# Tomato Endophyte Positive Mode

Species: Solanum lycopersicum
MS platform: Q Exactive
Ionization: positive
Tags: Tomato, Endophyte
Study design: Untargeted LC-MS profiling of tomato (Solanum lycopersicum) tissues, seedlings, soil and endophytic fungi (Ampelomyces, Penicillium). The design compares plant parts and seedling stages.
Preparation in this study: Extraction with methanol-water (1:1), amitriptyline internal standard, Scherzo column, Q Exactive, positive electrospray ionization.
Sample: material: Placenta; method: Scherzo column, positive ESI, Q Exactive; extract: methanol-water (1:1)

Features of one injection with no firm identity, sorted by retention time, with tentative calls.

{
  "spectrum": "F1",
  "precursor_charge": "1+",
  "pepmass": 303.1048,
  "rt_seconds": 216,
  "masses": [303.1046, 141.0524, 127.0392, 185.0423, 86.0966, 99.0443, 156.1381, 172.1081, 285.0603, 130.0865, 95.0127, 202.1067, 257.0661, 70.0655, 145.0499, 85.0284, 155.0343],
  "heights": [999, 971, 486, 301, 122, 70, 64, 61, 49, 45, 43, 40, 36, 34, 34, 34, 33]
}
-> Neutral losses: C6H10O5 to 141.0524. Fragments with one fitting formula: 172.1081 C7H14N3O2+, 127.0392 C6H7O3+, 99.0443 C5H7O2+, 86.0966 C5H12N+. No confident formula. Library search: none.

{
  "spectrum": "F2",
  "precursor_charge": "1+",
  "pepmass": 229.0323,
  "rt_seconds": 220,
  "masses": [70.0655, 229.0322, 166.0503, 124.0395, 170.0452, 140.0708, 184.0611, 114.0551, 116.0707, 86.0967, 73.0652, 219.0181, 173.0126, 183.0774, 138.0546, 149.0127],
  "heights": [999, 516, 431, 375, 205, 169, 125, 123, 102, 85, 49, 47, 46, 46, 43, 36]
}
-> Fragments with one fitting formula: 124.0395 C6H6NO2+. No confident formula. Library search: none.

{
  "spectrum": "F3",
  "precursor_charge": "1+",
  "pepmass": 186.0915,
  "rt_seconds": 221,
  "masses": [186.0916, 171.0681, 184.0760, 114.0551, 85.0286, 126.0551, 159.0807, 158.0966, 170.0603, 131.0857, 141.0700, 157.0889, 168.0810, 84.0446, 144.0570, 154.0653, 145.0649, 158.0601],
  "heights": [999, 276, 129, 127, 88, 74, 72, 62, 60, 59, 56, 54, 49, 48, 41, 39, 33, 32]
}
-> Neutral losses: H2O to 168.0810, HCN to 159.0807, CO to 158.0966, CH3NO to 141.0700. Fragments with one fitting formula: 158.0966 C11H12N+, 141.0700 C11H9+, 131.0857 C10H11+. No confident formula. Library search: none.
